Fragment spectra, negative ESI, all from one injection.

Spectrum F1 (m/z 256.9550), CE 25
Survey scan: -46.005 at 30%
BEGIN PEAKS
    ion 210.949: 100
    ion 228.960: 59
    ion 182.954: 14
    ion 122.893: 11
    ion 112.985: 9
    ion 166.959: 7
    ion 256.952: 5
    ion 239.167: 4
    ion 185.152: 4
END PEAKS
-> Likely inorganic or metal-containing ion. Confidence 0.80. It comes off at 0.2 min.

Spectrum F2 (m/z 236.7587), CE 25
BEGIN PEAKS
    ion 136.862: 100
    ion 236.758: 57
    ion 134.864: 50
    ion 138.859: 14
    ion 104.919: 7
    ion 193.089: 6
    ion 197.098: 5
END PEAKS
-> Likely inorganic or metal-containing ion. Confidence 0.80. The spectrum may be mixed. It comes off at 0.2 min.

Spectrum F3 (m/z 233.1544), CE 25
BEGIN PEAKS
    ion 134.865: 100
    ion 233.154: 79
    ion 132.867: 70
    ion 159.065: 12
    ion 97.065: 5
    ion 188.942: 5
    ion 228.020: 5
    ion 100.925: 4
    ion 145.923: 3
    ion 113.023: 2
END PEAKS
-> Likely inorganic or metal-containing ion. Confidence 0.80. The spectrum may be mixed. It comes off at 0.2 min.

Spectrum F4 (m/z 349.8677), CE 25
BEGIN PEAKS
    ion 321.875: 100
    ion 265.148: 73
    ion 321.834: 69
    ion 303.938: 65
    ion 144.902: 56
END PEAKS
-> Likely inorganic or metal-containing ion. Confidence 0.65. It comes off at 0.2 min.

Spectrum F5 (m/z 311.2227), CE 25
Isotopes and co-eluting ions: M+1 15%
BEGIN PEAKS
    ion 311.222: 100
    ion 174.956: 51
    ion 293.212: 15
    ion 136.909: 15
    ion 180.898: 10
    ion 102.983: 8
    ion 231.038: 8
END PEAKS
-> Best ion formula, uncertain: C18H31O4-. A better scan would help confirm this. It comes off at 0.2 min.

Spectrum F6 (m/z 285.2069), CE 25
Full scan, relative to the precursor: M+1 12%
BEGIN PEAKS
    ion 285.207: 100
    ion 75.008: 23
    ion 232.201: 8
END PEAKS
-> Best ion formula, uncertain: C16H29O4-. A better scan would help confirm this. It comes off at 0.2 min.

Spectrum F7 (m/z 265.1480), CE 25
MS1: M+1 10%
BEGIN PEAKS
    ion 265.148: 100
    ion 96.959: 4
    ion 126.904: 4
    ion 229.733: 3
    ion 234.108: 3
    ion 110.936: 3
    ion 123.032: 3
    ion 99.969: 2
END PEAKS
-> Likely inorganic or metal-containing ion. A better scan would help confirm this. Confidence 0.78. It comes off at 0.2 min.

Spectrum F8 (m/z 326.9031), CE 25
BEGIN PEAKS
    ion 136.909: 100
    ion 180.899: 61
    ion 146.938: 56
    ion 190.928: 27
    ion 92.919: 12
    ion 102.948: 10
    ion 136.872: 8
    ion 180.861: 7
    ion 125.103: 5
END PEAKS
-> Likely inorganic or metal-containing ion. Confidence 0.80. The spectrum may be mixed. It comes off at 0.2 min.

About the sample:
Source: Mus musculus
MS platform: Thermo Q Exactive Plus Orbitrap
Treatment: 24 h fasting, no NAC
Genotype: wild type
Method: negative mode, reversed phase C18
Material: liver
This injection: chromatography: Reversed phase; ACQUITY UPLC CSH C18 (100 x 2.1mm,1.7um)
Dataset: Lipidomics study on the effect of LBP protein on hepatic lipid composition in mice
